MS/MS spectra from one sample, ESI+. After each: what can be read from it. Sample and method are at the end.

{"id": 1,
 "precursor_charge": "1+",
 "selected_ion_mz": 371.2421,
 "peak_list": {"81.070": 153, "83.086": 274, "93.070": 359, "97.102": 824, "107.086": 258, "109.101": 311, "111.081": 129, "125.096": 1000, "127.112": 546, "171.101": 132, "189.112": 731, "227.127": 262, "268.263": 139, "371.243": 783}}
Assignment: Ion C20H35O6+, likely [M+H]+ of C20H34O6; structure open. tR 5.1 min.
Fragment ions: 81.070 C6H9+; 83.086 C6H11+; 93.070 C7H9+; 97.102 C7H13+; 107.086 C8H11+; 109.101 C8H13+; 111.081 C7H11O+; 127.112 C8H15O+; 171.101 C9H15O3+; 189.112 C9H17O4+ (loss of C11H18O2); 227.127 C12H19O4+ (loss of C8H16O2); 371.243 precursor

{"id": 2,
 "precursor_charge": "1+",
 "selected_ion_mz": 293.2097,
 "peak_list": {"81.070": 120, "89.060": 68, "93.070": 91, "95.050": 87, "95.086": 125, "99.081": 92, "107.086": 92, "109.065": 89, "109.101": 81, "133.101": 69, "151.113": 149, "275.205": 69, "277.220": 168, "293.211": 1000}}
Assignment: Ion formula C18H29O3+; adduct and structure open. tR 5.1 min.
Fragment ions: 81.070 C6H9+; 93.070 C7H9+; 95.050 C6H7O+ (loss of C12H22O2); 95.086 C7H11+ (loss of C11H18O3); 99.081 C6H11O+ (loss of C12H18O2); 107.086 C8H11+ (loss of C10H18O3); 109.065 C7H9O+ (loss of C11H20O2); 109.101 C8H13+ (loss of C10H16O3); 293.211 precursor

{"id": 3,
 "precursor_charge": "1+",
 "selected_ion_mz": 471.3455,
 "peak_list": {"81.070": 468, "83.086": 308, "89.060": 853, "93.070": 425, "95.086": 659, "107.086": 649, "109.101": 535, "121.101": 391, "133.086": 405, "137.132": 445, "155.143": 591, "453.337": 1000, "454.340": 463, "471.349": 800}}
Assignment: Ion C30H47O4+, likely [M+H]+ of C30H46O4; structure open. tR 5.1 min.
Fragment ions: 81.070 C6H9+; 83.086 C6H11+; 93.070 C7H9+; 95.086 C7H11+; 107.086 C8H11+; 109.101 C8H13+; 137.132 C10H17+; 155.143 C10H19O+; 453.337 C30H45O3+ (loss of H2O); 471.349 precursor

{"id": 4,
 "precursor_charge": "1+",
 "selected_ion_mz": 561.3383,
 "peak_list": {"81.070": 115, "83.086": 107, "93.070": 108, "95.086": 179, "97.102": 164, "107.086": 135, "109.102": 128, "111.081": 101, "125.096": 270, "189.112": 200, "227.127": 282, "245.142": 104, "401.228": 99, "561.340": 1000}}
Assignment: Ion C30H50NaO8+, likely [M+Na]+ of C30H50O8; structure open. A better scan would help confirm this. tR 5.1 min.
Fragment ions: 81.070 C6H9+; 83.086 C6H11+; 93.070 C7H9+; 95.086 C7H11+; 97.102 C7H13+; 107.086 C8H11+; 109.102 C8H13+; 111.081 C7H11O+; 189.112 C9H17O4+; 227.127 C12H19O4+; 561.340 precursor

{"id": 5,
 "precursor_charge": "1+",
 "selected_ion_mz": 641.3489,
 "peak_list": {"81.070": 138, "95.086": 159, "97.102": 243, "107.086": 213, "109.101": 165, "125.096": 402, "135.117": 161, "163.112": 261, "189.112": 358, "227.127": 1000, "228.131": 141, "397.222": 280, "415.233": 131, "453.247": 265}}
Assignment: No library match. Candidate ion formulas, none certain: C31H54NaO12+, score 0.13. Low-mass fragments fit 163.112 C11H15O+, 135.117 C10H15+, 109.101 C8H13+, 107.086 C8H11+, 97.102 C7H13+, 95.086 C7H11+, 81.070 C6H9+. tR 5.1 min.

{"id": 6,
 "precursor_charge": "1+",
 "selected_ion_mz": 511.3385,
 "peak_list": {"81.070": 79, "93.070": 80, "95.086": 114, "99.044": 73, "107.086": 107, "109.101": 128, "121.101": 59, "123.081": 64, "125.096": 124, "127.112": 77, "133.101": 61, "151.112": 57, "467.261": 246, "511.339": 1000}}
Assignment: Tentative composition C30H48NaO5+. tR 5.1 min.
Fragment ions: 81.070 C6H9+; 93.070 C7H9+; 95.086 C7H11+; 99.044 C5H7O2+; 107.086 C8H11+; 109.101 C8H13+; 127.112 C8H15O+; 151.112 C10H15O+; 511.339 precursor

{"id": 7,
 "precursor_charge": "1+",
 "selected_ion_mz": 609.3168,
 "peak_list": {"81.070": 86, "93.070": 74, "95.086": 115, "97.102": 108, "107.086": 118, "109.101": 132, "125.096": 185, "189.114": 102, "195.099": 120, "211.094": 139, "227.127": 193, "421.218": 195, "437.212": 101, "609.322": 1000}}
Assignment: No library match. Formula: undetermined. Low-mass fragments fit 109.101 C8H13+, 107.086 C8H11+, 97.102 C7H13+, 95.086 C7H11+, 93.070 C7H9+, 81.070 C6H9+. tR 5.1 min.

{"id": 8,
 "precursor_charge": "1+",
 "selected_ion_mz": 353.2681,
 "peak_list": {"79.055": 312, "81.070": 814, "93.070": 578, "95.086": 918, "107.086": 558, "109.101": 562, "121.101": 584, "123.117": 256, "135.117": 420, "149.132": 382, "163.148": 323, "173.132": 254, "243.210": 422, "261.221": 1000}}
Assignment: A weak lead: MG 18:3, C21H36O4, [M+H]+. tR 5.1 min.
Fragment ions: 79.055 C6H7+; 81.070 C6H9+; 93.070 C7H9+; 95.086 C7H11+; 107.086 C8H11+; 109.101 C8H13+; 123.117 C9H15+; 135.117 C10H15+; 149.132 C11H17+; 163.148 C12H19+ (loss of C9H18O4); 173.132 C13H17+ (loss of C8H20O4); 243.210 C18H27+ (loss of C3H10O4); 261.221 C18H29O+ (loss of C3H8O3)

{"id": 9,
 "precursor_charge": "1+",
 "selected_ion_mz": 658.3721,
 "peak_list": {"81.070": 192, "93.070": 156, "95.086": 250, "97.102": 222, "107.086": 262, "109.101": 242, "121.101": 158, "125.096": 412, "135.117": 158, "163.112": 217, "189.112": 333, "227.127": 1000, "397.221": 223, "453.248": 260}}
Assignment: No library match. Formula: undetermined. Low-mass fragments fit 135.117 C10H15+, 109.101 C8H13+, 107.086 C8H11+, 97.102 C7H13+, 95.086 C7H11+, 93.070 C7H9+, 81.070 C6H9+. tR 5.1 min.

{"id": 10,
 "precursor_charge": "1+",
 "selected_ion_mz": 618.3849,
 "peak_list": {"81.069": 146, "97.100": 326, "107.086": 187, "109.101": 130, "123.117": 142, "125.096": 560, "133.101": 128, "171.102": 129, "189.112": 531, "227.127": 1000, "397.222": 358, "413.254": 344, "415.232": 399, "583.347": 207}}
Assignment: Tentative composition C31H56NO11+. tR 5.1 min.
Fragment ions: 81.069 C6H9+; 97.100 C7H13+; 107.086 C8H11+; 109.101 C8H13+; 123.117 C9H15+; 171.102 C9H15O3+; 189.112 C9H17O4+; 227.127 C12H19O4+; 397.222 C21H33O7+; 413.254 C22H37O7+; 415.232 C21H35O8+; 583.347 C31H51O10+ (loss of H2O + NH3)

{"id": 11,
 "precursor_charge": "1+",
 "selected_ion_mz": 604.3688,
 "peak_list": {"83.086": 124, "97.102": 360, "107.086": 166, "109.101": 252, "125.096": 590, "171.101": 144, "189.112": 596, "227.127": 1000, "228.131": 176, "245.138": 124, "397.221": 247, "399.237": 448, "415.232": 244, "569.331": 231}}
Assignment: Tentative composition C30H54NO11+. tR 5.1 min.
Fragment ions: 83.086 C6H11+; 97.102 C7H13+; 107.086 C8H11+; 109.101 C8H13+; 171.101 C9H15O3+; 189.112 C9H17O4+; 227.127 C12H19O4+; 245.138 C12H21O5+; 397.221 C21H33O7+; 399.237 C21H35O7+; 415.232 C21H35O8+ (loss of C9H19NO3); 569.331 C30H49O10+ (loss of H2O + NH3)

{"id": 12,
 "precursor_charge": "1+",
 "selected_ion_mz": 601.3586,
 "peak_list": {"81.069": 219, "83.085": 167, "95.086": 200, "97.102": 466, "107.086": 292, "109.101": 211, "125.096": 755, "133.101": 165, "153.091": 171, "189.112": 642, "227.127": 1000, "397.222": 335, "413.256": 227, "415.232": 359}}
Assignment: Tentative composition C31H53O11+. Another ion of the same compound would help confirm this. tR 5.1 min.
Fragment ions: 81.069 C6H9+; 83.085 C6H11+; 95.086 C7H11+; 97.102 C7H13+; 107.086 C8H11+; 109.101 C8H13+; 189.112 C9H17O4+; 227.127 C12H19O4+; 397.222 C21H33O7+; 415.232 C21H35O8+ (loss of C10H18O3)

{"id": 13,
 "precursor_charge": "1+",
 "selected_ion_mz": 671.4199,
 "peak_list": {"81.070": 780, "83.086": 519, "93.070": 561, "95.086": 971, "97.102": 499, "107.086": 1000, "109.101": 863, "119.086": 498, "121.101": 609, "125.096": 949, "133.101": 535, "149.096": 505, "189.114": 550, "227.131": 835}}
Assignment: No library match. Formula: undetermined. Low-mass fragments fit 119.086 C9H11+, 109.101 C8H13+, 107.086 C8H11+, 97.102 C7H13+, 95.086 C7H11+, 93.070 C7H9+, 83.086 C6H11+, 81.070 C6H9+. tR 5.1 min.

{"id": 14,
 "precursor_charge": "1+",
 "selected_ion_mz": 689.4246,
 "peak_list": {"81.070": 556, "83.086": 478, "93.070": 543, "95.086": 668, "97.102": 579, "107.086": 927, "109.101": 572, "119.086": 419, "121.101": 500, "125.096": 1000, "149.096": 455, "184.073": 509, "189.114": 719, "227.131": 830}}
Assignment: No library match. Formula: undetermined. Low-mass fragments fit 119.086 C9H11+, 109.101 C8H13+, 107.086 C8H11+, 97.102 C7H13+, 95.086 C7H11+, 93.070 C7H9+, 83.086 C6H11+, 81.070 C6H9+. tR 5.1 min.

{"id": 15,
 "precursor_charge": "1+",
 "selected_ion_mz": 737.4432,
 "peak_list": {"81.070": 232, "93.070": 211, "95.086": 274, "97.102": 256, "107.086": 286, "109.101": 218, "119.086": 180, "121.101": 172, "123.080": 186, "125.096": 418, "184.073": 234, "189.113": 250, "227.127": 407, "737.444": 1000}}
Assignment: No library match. Formula: undetermined. Low-mass fragments fit 119.086 C9H11+, 109.101 C8H13+, 107.086 C8H11+, 97.102 C7H13+, 95.086 C7H11+, 93.070 C7H9+, 81.070 C6H9+. tR 5.1 min.

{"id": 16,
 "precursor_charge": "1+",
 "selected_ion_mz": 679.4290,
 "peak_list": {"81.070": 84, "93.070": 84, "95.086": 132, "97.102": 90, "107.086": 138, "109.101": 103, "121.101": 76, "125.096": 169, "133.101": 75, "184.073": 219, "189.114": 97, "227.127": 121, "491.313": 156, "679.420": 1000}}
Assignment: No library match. Formula: undetermined. Low-mass fragments fit 109.101 C8H13+, 107.086 C8H11+, 97.102 C7H13+, 95.086 C7H11+, 93.070 C7H9+, 81.070 C6H9+. tR 5.1 min.

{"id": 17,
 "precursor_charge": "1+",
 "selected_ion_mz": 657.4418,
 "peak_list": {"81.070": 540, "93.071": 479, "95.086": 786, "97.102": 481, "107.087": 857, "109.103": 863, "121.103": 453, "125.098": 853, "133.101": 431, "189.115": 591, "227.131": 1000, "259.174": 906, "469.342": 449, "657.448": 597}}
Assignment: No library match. Formula: undetermined. Low-mass fragments fit 97.102 C7H13+, 95.086 C7H11+, 81.070 C6H9+. tR 5.1 min.

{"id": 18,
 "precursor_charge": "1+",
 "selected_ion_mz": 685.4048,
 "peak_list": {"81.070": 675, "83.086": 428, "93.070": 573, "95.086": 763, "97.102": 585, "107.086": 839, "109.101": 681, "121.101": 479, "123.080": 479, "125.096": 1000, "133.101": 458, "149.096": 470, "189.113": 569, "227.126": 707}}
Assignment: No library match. Formula: undetermined. Low-mass fragments fit 109.101 C8H13+, 107.086 C8H11+, 97.102 C7H13+, 95.086 C7H11+, 93.070 C7H9+, 83.086 C6H11+, 81.070 C6H9+. tR 5.1 min.

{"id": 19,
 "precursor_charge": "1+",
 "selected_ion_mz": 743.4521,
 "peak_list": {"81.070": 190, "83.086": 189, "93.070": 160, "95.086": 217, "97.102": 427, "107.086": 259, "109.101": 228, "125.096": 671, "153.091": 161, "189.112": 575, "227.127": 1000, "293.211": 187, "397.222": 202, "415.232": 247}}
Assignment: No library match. Formula: undetermined. Low-mass fragments fit 109.101 C8H13+, 107.086 C8H11+, 97.102 C7H13+, 95.086 C7H11+, 93.070 C7H9+, 83.086 C6H11+, 81.070 C6H9+. tR 5.2 min.

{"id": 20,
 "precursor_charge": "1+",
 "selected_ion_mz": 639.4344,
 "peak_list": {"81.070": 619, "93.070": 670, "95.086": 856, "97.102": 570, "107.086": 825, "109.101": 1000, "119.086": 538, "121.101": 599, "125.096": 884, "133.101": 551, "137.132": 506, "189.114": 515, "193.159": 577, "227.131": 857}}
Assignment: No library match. Candidate ion formulas, none certain: C31H64N2O9P+, score 0.11. Low-mass fragments fit 137.132 C10H17+, 119.086 C9H11+, 109.101 C8H13+, 107.086 C8H11+, 97.102 C7H13+, 95.086 C7H11+, 93.070 C7H9+, 81.070 C6H9+. tR 5.2 min.

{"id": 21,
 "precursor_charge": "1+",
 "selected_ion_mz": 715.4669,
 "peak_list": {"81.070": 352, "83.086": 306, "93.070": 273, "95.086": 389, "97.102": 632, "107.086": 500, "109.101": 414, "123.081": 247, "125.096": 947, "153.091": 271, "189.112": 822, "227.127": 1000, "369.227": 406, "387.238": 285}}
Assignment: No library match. Candidate ion formulas, none certain: C44H63N2O6+, score 0.14. Low-mass fragments fit 109.101 C8H13+, 107.086 C8H11+, 97.102 C7H13+, 95.086 C7H11+, 93.070 C7H9+, 83.086 C6H11+, 81.070 C6H9+. tR 5.2 min.

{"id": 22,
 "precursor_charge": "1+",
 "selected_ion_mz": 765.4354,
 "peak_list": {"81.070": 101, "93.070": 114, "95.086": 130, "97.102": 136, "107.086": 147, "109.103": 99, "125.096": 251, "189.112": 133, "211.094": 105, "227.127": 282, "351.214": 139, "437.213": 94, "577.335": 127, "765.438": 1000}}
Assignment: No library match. Formula: undetermined. Low-mass fragments fit 107.086 C8H11+, 97.102 C7H13+, 95.086 C7H11+, 93.070 C7H9+, 81.070 C6H9+. tR 5.2 min.

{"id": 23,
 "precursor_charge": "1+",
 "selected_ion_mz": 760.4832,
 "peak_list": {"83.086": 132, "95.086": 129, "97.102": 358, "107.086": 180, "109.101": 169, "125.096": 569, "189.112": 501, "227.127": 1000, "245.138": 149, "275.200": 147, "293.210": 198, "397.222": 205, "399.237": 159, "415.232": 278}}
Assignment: Ion C39H70NO13+, likely [M+NH4]+ of C39H66O13; structure open. tR 5.2 min.
Fragment ions: 83.086 C6H11+; 95.086 C7H11+; 97.102 C7H13+; 107.086 C8H11+; 109.101 C8H13+; 189.112 C9H17O4+; 227.127 C12H19O4+; 245.138 C12H21O5+; 275.200 C18H27O2+; 293.210 C18H29O3+; 397.222 C21H33O7+; 399.237 C21H35O7+; 415.232 C21H35O8+

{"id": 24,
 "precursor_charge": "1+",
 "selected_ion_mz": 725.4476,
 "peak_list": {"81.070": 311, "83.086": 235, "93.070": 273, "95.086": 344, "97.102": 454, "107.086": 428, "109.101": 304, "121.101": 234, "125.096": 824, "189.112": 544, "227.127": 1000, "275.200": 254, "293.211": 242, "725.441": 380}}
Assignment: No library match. Candidate ion formulas, none certain: C39H65O12+, score 0.32. Low-mass fragments fit 109.101 C8H13+, 107.086 C8H11+, 97.102 C7H13+, 95.086 C7H11+, 93.070 C7H9+, 83.086 C6H11+, 81.070 C6H9+. tR 5.2 min.

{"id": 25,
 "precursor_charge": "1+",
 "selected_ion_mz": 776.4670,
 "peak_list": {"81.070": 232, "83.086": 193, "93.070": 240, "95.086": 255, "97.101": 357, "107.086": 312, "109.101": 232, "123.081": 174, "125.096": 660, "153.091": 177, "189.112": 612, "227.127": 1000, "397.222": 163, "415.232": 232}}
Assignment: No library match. Formula: undetermined. Low-mass fragments fit 109.101 C8H13+, 107.086 C8H11+, 97.101 C7H13+, 95.086 C7H11+, 93.070 C7H9+, 83.086 C6H11+, 81.070 C6H9+. tR 5.2 min.

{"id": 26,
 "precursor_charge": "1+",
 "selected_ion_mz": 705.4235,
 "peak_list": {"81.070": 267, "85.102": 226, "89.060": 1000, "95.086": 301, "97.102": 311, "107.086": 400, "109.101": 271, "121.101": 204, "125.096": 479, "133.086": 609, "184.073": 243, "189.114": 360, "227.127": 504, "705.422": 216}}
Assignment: Tentative composition C39H61O11+. Another ion of the same compound would help confirm this. tR 5.2 min.
Fragment ions: 81.070 C6H9+; 85.102 C6H13+; 95.086 C7H11+; 97.102 C7H13+; 107.086 C8H11+; 109.101 C8H13+; 184.073 C9H12O4+•; 227.127 C12H19O4+; 705.422 precursor

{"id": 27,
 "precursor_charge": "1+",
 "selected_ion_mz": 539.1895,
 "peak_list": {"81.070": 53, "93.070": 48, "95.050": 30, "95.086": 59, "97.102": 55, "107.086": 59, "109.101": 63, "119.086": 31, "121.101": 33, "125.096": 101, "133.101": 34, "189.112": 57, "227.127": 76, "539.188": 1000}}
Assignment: Ion C27H32NaO10+, likely [M+Na]+ of C27H32O10; structure open. Another ion of the same compound would help confirm this. tR 5.2 min.
Fragment ions: 81.070 C6H9+; 93.070 C7H9+; 95.050 C6H7O+; 95.086 C7H11+; 97.102 C7H13+; 107.086 C8H11+; 109.101 C8H13+; 119.086 C9H11+; 189.112 C9H17O4+; 227.127 C12H19O4+; 539.188 precursor

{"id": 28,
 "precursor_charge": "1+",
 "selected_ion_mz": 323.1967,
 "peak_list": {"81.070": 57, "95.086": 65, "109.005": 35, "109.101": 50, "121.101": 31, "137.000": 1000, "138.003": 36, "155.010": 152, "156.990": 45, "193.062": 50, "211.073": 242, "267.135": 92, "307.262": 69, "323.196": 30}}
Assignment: Ion formula C17H27N2O4+; adduct and structure open. A better scan would help confirm this. Some main peaks are unassigned, so the spectrum may be mixed. tR 5.2 min.

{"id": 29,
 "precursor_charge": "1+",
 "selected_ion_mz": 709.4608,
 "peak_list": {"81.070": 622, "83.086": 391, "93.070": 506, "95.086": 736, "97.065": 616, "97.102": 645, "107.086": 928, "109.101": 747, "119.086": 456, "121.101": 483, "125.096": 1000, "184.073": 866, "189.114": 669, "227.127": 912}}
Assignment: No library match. Formula: undetermined. Low-mass fragments fit 119.086 C9H11+, 109.101 C8H13+, 107.086 C8H11+, 97.102 C7H13+, 97.065 C6H9O+, 95.086 C7H11+, 93.070 C7H9+, 83.086 C6H11+, 81.070 C6H9+. tR 5.2 min.

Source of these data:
Listed for the study as a whole: Homo sapiens, environmental samples
Mass spectrometer: Orbitrap (Q-Exactive)
Study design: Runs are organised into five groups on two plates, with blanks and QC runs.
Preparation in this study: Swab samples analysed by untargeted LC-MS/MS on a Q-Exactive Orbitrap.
Material: swab
